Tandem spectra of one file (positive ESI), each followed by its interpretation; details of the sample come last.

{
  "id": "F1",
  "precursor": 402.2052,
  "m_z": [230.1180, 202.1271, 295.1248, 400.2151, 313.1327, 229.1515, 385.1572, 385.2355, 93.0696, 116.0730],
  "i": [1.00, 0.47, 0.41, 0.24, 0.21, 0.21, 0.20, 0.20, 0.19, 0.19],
  "annotation": ["", "C10H20NOS+", "", "", "", "", "", "", "C7H9+", ""]
}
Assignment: Best ion formula, uncertain: C18H32N3O5S+. This scan alone may not settle the call. Estimated probability 0.73. Eluted at 3.6 min.

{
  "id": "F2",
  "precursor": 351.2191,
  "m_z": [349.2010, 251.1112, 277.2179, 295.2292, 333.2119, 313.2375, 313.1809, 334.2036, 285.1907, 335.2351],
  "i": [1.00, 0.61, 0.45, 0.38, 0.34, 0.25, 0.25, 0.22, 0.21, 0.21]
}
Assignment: C20H31O5+; most likely C20H30O5 as [M+H]+. No structure assigned. Eluted at 3.7 min.

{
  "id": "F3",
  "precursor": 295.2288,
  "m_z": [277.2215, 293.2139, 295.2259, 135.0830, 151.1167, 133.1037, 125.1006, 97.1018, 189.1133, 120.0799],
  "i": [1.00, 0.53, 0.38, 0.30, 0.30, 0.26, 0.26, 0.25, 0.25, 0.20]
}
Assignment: Fragments with one fitting formula: 97.1018 C7H13+. No confident formula. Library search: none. Eluted at 3.8 min.

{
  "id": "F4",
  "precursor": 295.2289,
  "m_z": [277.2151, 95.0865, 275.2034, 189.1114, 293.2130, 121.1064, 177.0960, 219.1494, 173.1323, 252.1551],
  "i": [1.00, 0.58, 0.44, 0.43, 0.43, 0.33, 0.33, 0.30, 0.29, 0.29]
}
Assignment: Fragments with one fitting formula: 95.0865 C7H11+. No confident formula. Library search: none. Eluted at 3.8 min.

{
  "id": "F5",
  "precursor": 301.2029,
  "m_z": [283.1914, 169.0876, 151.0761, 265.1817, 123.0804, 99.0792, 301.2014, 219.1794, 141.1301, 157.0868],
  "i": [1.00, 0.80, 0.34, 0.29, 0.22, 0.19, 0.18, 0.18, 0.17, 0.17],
  "annotation": ["C16H27O4+ loss of H2O", "C9H13O3+", "C9H11O2+", "C16H25O3+ loss of 2 H2O", "C8H11O+", "", "precursor", "", "", "C8H13O3+"]
}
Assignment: C16H29O5+; most likely C16H28O5 as [M+H]+. No structure assigned. Estimated probability 0.85. Eluted at 3.8 min.
Ranked candidates for C16H28O5 [M+H]+: CCCCCC(=O)CCC1C(O)CC(O)C1CCC(=O)O, p=0.21; other, p=0.79

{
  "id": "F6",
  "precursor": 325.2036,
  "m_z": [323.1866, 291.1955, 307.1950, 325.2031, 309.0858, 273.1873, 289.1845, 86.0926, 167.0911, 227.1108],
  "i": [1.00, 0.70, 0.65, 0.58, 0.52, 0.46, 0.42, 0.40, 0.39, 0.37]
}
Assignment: Mass differences fit H2O to 307.1950, 2 H2O to 289.1845. Tentative formulas, best first: C18H29O5+ (score 0.83, explains 53%). Top candidate: [M+H]+ of C18H28O5. Under C18H29O5+: assigned ions: 307.1950 C18H27O4+, 167.0911 C6H15O5+. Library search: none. Eluted at 3.7 min.

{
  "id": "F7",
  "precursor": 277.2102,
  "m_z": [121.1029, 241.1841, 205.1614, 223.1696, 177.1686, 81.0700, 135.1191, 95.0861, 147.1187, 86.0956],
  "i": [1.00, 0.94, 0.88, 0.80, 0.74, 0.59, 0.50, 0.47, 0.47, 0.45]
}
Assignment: Fragments with one fitting formula: 86.0956 C5H12N+. Possible markers: 86.0956 (leucine or isoleucine immonium). No confident formula. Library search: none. Eluted at 3.6 min.

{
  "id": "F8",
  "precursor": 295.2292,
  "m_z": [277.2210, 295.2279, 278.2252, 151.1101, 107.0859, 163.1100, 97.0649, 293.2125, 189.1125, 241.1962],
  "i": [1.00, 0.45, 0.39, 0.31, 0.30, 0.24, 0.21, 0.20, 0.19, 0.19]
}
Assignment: Best ion formula, uncertain: C18H31O3+. Eluted at 3.9 min.

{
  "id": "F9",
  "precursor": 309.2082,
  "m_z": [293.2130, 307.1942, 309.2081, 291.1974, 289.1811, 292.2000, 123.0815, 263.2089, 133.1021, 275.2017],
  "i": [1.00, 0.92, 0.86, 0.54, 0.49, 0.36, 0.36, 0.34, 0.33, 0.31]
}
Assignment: Best ion formula, uncertain: C18H29O4+. Eluted at 3.8 min.

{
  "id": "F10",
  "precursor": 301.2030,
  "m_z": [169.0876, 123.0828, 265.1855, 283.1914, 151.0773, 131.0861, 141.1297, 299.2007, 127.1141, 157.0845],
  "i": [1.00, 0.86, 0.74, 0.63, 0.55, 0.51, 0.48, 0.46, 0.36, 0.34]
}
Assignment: Best ion formula, uncertain: C16H29O5+. Eluted at 3.8 min.

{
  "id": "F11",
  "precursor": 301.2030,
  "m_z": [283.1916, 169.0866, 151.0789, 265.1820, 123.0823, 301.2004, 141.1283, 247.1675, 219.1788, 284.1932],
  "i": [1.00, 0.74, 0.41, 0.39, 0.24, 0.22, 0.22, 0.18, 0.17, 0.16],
  "annotation": ["C16H27O4+ loss of H2O", "C9H13O3+", "", "C16H25O3+ loss of 2 H2O", "C8H11O+", "precursor", "C9H17O+", "", "", ""]
}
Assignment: C16H29O5+; most likely C16H28O5 as [M+H]+. No structure assigned. Estimated probability 0.83. Eluted at 3.8 min.
Ranked candidates for C16H28O5 [M+H]+: CCCCCC(=O)CCC1C(O)CC(O)C1CCC(=O)O, p=0.21; other, p=0.79

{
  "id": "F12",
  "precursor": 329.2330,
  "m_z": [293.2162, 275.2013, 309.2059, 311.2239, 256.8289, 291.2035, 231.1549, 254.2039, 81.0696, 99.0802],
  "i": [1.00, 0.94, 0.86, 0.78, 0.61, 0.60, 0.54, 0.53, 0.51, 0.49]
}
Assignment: Best ion formula, uncertain: C18H33O5+. Eluted at 3.7 min.

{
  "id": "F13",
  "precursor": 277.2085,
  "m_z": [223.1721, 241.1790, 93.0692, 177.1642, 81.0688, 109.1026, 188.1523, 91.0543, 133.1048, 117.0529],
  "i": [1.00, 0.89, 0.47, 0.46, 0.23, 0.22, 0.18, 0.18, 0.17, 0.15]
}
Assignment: No confident formula. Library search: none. Eluted at 3.6 min.

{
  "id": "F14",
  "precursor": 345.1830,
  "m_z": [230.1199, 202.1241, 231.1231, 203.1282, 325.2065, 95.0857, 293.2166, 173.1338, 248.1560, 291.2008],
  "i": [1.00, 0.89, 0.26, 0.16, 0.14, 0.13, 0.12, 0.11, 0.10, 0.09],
  "annotation": ["C14H16NO2+", "C13H16NO+", "", "", "", "C7H11+", "", "C13H17+", "", ""]
}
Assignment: C19H25N2O4+; most likely C19H24N2O4 as [M+H]+. No structure assigned. Estimated probability 0.80. Eluted at 3.8 min.

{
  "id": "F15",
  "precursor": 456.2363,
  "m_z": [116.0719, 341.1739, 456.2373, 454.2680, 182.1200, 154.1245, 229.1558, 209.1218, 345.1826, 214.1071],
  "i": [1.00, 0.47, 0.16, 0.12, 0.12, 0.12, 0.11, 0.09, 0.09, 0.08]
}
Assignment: Fragments with one fitting formula: 154.1245 C9H16NO+, 116.0719 C5H10NO2+. Tentative formulas, best first: C21H34N3O8+ (score 0.11, explains 80%). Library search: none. Eluted at 3.7 min.

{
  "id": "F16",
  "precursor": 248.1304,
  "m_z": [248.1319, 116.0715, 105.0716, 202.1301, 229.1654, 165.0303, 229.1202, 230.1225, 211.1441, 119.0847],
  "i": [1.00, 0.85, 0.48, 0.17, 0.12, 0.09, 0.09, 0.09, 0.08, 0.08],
  "annotation": ["precursor", "C5H10NO2+", "C8H9+", "", "", "", "", "", "", "C9H11+"]
}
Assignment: C14H18NO3+; most likely C14H17NO3 as [M+H]+. No structure assigned. Class: Carboxylic acids and derivatives. Estimated probability 0.85. Eluted at 3.9 min.

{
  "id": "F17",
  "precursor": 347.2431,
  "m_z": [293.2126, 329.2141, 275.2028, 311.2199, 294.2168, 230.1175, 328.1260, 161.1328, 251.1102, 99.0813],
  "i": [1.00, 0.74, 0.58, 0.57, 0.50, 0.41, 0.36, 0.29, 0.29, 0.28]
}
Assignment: Best ion formula, uncertain: C18H35O6+. This scan alone may not settle the call. Eluted at 3.7 min.

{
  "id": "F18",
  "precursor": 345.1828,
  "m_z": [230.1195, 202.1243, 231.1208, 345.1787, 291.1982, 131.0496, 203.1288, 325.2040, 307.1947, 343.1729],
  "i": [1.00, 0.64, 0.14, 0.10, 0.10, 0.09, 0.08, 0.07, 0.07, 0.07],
  "annotation": ["C14H16NO2+", "C13H16NO+", "", "precursor", "", "C9H7O+", "", "", "", ""]
}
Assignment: Best ion formula, uncertain: C19H25N2O4+. Estimated probability 0.82. Eluted at 3.9 min.
Ranked candidates for C19H24N2O4 [M+H]+: CC(C)C(NC(=O)C=Cc1ccccc1)C(=O)N1CCCC1C(=O)O, p=0.16; O=C(O)C1CCCN1C(=O)C1CCCN1C(=O)CCc1ccccc1 (in silico), p=0.07; other, p=0.77

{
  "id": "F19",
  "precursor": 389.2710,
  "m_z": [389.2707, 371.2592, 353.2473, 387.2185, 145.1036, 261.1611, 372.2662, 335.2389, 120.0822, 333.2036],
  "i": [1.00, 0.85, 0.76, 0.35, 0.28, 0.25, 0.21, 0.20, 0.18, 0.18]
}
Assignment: Mass differences fit H2O to 371.2592, 3 H2O to 335.2389. Fragments with one fitting formula: 120.0822 C8H10N+. Possible markers: 120.0822 (phenylalanine immonium). No confident formula. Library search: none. Eluted at 3.9 min.

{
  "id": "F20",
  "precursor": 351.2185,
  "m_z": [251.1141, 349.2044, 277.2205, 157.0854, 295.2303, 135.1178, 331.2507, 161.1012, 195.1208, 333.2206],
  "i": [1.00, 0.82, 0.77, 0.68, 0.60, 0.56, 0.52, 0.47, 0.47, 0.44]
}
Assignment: Mass differences fit C2H2O3 to 277.2205. Fragments with one fitting formula: 135.1178 C10H15+. No confident formula. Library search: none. Eluted at 3.7 min.

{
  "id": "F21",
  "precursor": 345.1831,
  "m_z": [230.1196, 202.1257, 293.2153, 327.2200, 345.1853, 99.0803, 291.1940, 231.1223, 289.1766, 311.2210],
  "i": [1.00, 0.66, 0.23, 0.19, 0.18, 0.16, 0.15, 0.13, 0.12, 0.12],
  "annotation": ["C14H16NO2+", "C13H16NO+", "", "", "precursor", "C6H11O+", "", "", "", ""]
}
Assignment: Best ion formula, uncertain: C19H25N2O4+. Estimated probability 0.63. Eluted at 3.8 min.

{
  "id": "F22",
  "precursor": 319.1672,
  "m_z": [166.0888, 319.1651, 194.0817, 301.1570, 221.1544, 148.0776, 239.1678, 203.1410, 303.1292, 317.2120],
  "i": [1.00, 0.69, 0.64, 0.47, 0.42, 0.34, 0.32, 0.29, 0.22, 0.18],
  "annotation": ["C9H12NO2+", "precursor", "C10H12NO3+", "C17H21N2O3+ loss of H2O", "C14H21O2+ loss of C3H2N2O2", "C9H10NO+", "", "C9H19N2O3+", "", ""]
}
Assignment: Best ion formula, uncertain: C17H23N2O4+. Estimated probability 0.60. Eluted at 3.6 min.
Ranked candidates for C17H22N2O4 [M+H]+: CCc1c(Cc2[nH]c(C(=O)O)c(C)c2CC)[nH]c(C(=O)O)c1C, p=0.15; other, p=0.85

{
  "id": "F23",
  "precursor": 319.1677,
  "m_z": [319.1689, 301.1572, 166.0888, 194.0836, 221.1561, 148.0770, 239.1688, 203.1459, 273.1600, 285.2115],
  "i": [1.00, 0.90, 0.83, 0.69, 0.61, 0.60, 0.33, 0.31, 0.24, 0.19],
  "annotation": ["precursor", "C17H21N2O3+ loss of H2O", "C9H12NO2+", "C10H12NO3+", "C14H21O2+ loss of C3H2N2O2", "C9H10NO+", "", "C14H19O+", "C16H21N2O2+ loss of CH2O2", ""]
}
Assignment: Best ion formula, uncertain: C17H23N2O4+. Estimated probability 0.63. Eluted at 3.6 min.
Ranked candidates for C17H22N2O4 [M+H]+: CCc1c(Cc2[nH]c(C(=O)O)c(C)c2CC)[nH]c(C(=O)O)c1C, p=0.18; other, p=0.82

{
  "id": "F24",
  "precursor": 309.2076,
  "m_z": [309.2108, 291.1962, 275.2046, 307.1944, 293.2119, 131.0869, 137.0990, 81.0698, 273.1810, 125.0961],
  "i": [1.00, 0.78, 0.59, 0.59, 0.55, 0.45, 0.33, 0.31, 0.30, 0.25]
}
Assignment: The ion is C18H29O4+. Eluted at 3.9 min.

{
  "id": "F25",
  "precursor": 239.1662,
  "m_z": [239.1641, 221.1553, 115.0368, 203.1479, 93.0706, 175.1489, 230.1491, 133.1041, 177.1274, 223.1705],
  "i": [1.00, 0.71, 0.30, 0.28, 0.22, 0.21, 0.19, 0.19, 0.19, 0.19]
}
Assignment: Best ion formula, uncertain: C14H23O3+. Eluted at 3.6 min.

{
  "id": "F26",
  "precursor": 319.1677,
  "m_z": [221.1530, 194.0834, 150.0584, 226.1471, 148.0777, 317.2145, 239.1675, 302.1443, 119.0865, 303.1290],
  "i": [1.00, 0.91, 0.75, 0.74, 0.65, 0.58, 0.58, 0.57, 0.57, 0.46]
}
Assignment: Best ion formula, uncertain: C17H23N2O4+. This scan alone may not settle the call. Eluted at 3.7 min.

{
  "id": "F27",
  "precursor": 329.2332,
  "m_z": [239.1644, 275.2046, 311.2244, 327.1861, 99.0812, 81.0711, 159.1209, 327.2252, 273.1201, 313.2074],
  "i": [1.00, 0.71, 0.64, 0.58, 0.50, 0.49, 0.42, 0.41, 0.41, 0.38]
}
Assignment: Mass differences fit H2O to 311.2244. Fragments with one fitting formula: 81.0711 C6H9+. No confident formula. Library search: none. Eluted at 3.8 min.

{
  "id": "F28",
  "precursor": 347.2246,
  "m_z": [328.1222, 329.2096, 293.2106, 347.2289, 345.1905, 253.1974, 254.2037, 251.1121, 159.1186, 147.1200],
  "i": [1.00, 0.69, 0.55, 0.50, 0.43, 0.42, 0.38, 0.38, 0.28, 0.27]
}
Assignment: Best ion formula, uncertain: C21H31O4+. Eluted at 3.7 min.

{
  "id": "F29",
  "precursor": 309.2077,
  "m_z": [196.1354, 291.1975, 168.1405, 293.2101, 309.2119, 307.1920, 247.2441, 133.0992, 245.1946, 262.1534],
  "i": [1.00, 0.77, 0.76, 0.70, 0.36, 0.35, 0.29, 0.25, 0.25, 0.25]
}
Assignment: Mass differences fit H2O to 291.1975. No confident formula. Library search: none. Eluted at 3.8 min.

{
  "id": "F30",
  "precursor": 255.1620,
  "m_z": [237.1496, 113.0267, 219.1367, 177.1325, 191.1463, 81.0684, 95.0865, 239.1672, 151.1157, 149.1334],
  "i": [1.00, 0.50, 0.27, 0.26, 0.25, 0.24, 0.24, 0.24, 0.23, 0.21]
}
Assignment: Best ion formula, uncertain: C14H23O4+. This scan alone may not settle the call. Eluted at 3.6 min.

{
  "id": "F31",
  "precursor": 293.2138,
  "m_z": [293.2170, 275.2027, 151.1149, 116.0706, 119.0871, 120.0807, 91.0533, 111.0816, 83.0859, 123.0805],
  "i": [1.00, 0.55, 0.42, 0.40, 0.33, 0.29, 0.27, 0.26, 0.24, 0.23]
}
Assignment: Mass differences fit H2O to 275.2027. Fragments with one fitting formula: 119.0871 C9H11+, 83.0859 C6H11+. No confident formula. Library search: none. Eluted at 3.8 min.

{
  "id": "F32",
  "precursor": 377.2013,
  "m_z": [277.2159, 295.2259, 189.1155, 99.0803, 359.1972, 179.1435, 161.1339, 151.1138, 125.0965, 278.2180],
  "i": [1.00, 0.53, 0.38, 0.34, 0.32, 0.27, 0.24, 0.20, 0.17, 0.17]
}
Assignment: Fragments with one fitting formula: 161.1339 C12H17+, 151.1138 C10H15O+. No confident formula. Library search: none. Eluted at 3.8 min.

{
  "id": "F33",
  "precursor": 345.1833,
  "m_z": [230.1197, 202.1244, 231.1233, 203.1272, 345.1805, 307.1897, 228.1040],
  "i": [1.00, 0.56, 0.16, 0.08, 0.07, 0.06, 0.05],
  "annotation": ["C14H16NO2+", "C13H16NO+", "", "", "precursor", "", "C14H14NO2+"]
}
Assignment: C19H25N2O4+; most likely C19H24N2O4 as [M+H]+. No structure assigned. Estimated probability 0.72. Eluted at 3.9 min.
Ranked candidates for C19H24N2O4 [M+H]+: CC(C)C(NC(=O)C=Cc1ccccc1)C(=O)N1CCCC1C(=O)O, p=0.16; O=C(O)C1CCCN1C(=O)C1CCCN1C(=O)CCc1ccccc1 (in silico), p=0.07; other, p=0.77

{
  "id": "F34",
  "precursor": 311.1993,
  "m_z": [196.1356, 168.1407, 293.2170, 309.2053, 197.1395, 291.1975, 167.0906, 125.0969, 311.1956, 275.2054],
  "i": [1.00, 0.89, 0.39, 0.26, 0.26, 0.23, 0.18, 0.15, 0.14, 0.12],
  "annotation": ["C11H18NO2+", "C10H18NO+", "", "", "", "", "", "C8H13O+", "precursor", ""]
}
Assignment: C16H27N2O4+; most likely C16H26N2O4 as [M+H]+. No structure assigned. This scan alone may not settle the call. Estimated probability 0.71. Eluted at 3.7 min.

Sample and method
Sample origin: Mus musculus
Mass spectrometer: maXis
Study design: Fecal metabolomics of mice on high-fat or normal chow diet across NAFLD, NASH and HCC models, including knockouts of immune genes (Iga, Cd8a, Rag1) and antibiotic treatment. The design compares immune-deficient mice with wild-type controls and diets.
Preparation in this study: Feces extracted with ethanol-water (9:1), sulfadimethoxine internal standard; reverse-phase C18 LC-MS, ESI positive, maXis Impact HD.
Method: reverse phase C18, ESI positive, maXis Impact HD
Genotype: Cd8a knockout
Treatment: high-fat diet
Extract: ethanol-water (9:1)
Material: feces
Time: 6 months
Strain: C57Bl/6
Health: obese, CD8KO
Antibiotics: none
Dataset: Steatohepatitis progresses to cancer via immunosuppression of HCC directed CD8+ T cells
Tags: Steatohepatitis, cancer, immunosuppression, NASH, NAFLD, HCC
